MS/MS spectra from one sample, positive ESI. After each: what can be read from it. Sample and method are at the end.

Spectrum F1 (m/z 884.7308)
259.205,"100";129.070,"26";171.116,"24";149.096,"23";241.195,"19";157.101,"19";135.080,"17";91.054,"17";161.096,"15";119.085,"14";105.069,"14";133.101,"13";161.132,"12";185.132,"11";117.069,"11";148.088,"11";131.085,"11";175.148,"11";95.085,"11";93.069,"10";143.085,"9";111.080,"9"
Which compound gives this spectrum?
Ion formula probably C55H98NO7+. Estimated probability 0.52. Eluted at 1433 s.
Fragment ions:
259.205: C18H27O+
241.195: C18H25+
185.132: C14H17+
175.148: C13H19+
171.116: C13H15+
161.132: C12H17+
161.096: C11H13O+
157.101: C12H13+
149.096: C10H13O+
148.088: C10H12O+•
143.085: C11H11+
135.080: C9H11O+
133.101: C10H13+
131.085: C10H11+
129.070: C10H9+
119.085: C9H11+
117.069: C9H9+
111.080: C7H11O+
105.069: C8H9+
95.085: C7H11+
93.069: C7H9+
91.054: C7H7+

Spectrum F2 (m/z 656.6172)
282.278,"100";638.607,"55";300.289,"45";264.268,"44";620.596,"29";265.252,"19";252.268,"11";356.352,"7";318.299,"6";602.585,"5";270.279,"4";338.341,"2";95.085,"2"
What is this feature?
Tentatively the lipid Cer 40:0;O4 (C40H81NO5, [M+H]+). Estimated probability 0.55. Eluted at 1448 s.
Fragment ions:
638.607: C40H80NO4+ (H2O lost)
620.596: C40H78NO3+ (2 H2O lost)
602.585: C40H76NO2+ (3 H2O lost)
356.352: C22H46NO2+
318.299: C18H40NO3+
300.289: C18H38NO2+
282.278: C18H36NO+
265.252: C18H33O+
264.268: C18H34N+
252.268: C17H34N+

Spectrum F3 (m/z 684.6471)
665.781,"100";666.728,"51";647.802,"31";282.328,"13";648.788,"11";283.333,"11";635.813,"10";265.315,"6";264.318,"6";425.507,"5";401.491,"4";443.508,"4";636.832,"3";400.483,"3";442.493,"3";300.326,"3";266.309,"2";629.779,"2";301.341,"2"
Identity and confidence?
Ion formula probably C42H86NO5+. Some main peaks are unassigned, so the spectrum may be mixed. Eluted at 1446 s.

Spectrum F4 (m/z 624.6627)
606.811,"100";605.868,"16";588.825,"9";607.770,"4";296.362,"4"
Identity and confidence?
Reads as inorganic or metal-containing ion. A better scan would help confirm this. Estimated probability 0.78. Eluted at 1439 s.

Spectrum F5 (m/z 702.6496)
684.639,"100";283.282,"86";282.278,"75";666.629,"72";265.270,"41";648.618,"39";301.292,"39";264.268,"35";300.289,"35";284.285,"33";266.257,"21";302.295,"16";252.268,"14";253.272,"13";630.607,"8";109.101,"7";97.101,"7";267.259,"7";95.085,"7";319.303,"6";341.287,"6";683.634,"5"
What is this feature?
Ion formula C42H86NO6+; adduct and structure open. The selected precursor is its M+2 isotope peak. Eluted at 1442 s.

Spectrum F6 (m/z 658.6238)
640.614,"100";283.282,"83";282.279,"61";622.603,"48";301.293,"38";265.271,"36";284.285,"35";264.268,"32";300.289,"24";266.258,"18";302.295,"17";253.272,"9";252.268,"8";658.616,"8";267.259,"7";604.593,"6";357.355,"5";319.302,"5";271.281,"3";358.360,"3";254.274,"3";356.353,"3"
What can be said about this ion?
Ion formula probably C40H82NO5+. The selected precursor is its M+2 isotope peak. Eluted at 1431 s.

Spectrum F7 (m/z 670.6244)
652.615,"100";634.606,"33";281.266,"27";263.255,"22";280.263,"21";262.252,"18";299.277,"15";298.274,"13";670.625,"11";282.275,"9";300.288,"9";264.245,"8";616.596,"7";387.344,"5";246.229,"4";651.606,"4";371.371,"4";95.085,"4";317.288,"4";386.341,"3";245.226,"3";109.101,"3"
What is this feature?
Ion formula probably C41H82NO5+. The selected precursor is its M+2 isotope peak. Eluted at 1433 s.

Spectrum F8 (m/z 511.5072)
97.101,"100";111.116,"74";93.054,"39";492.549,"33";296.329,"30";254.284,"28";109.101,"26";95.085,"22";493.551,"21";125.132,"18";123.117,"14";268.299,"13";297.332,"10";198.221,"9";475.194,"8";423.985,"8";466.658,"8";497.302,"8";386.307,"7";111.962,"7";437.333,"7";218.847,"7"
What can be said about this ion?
Tentatively the lipid MG O-30:1 (C33H66O3, [M+H]+). Estimated probability 0.60. Eluted at 1448 s.
Fragment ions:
125.132: C9H17+
123.117: C9H15+
111.116: C8H15+
109.101: C8H13+
97.101: C7H13+
95.085: C7H11+
93.054: C3H9O3+

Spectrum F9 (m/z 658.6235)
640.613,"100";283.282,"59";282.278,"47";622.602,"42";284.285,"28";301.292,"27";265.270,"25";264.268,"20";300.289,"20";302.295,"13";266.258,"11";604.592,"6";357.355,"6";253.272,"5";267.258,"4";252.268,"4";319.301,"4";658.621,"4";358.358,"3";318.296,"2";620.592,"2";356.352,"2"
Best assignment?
Ion formula C40H82NO5+; adduct and structure open. The selected precursor is its M+2 isotope peak. Eluted at 1441 s.

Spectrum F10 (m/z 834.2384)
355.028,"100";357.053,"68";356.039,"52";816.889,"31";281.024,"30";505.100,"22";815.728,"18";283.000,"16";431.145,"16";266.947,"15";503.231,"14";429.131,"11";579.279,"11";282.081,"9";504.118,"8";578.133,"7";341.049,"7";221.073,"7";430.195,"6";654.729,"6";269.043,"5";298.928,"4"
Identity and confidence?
Reads as siloxane background ion. A better scan would help confirm this. Estimated probability 0.93. Eluted at 1430 s.

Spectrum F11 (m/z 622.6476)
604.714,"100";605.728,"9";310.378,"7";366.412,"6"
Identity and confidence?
Reads as inorganic or metal-containing ion. A better scan would help confirm this. Estimated probability 0.78. Eluted at 1444 s.

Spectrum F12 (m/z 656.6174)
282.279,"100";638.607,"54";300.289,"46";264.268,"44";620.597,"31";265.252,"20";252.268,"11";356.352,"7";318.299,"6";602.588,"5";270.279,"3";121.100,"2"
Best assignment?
Tentatively the lipid Cer 40:0;O4 (C40H81NO5, [M+H]+). Estimated probability 0.55. Eluted at 1429 s.
Fragment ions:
638.607: C40H80NO4+ (H2O lost)
620.597: C40H78NO3+ (2 H2O lost)
602.588: C40H76NO2+ (3 H2O lost)
356.352: C22H46NO2+
318.299: C18H40NO3+
300.289: C18H38NO2+
282.279: C18H36NO+
265.252: C18H33O+
264.268: C18H34N+
252.268: C17H34N+

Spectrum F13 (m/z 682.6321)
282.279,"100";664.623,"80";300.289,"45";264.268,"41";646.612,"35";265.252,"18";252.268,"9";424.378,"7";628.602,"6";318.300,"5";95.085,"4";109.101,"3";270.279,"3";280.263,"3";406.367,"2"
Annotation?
Tentatively the lipid Cer 42:1;O4 (C42H83NO5, [M+H]+). Estimated probability 0.55. Eluted at 1432 s.
Fragment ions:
664.623: C42H82NO4+ (H2O lost)
646.612: C42H80NO3+ (2 H2O lost)
628.602: C42H78NO2+ (3 H2O lost)
424.378: C26H50NO3+
318.300: C18H40NO3+
300.289: C18H38NO2+
282.279: C18H36NO+
265.252: C18H33O+
264.268: C18H34N+
252.268: C17H34N+

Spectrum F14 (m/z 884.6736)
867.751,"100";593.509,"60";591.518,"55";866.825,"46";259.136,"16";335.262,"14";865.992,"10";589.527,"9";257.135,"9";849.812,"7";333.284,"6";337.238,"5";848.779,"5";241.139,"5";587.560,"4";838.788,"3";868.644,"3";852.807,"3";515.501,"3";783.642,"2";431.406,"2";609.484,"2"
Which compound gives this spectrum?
Ion formula C57H90NO6+; adduct and structure open. A better scan would help confirm this. Eluted at 1445 s.

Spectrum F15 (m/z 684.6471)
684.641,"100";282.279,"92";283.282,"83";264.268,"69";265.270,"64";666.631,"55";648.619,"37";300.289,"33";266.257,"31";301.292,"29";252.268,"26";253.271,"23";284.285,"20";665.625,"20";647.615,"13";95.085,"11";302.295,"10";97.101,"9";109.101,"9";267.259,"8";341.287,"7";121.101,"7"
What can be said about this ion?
By mass alone: 121.101 C9H13+, 109.101 C8H13+, 97.101 C7H13+, 95.085 C7H11+. Formula: undetermined. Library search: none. Eluted at 1446 s.

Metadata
Source given for the study: soil microbial community
Mass spectrometer: LTQ Orbitrap Velos Pro
Sample: material: arid grassland soil; treatment: rewetting with water to 19% gravimetric water; method: LC-MS/MS positive mode, reversed-phase lipidomics; time: 20 min after wet-up
Data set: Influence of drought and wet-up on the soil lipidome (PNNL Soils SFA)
